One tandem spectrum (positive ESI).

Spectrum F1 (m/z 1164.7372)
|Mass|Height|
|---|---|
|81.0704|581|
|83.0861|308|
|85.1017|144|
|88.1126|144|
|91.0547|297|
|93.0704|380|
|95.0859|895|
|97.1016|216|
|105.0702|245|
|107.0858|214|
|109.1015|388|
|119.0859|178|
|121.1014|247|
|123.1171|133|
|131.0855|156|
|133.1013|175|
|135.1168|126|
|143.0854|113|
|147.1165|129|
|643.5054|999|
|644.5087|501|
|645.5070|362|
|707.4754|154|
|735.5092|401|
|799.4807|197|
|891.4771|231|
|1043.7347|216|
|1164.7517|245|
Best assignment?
By mass alone: 147.1165 C11H15+, 143.0854 C11H11+, 135.1168 C10H15+, 133.1013 C10H13+, 131.0855 C10H11+, 123.1171 C9H15+, 121.1014 C9H13+, 119.0859 C9H11+, 109.1015 C8H13+, 107.0858 C8H11+, 105.0702 C8H9+, 97.1016 C7H13+, 95.0859 C7H11+, 93.0704 C7H9+, 91.0547 C7H7+, 88.1126 C5H14N+, 85.1017 C6H13+, 83.0861 C6H11+, 81.0704 C6H9+. No confident formula. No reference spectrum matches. Elutes at 11.6 min.

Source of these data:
Source: Homo sapiens
This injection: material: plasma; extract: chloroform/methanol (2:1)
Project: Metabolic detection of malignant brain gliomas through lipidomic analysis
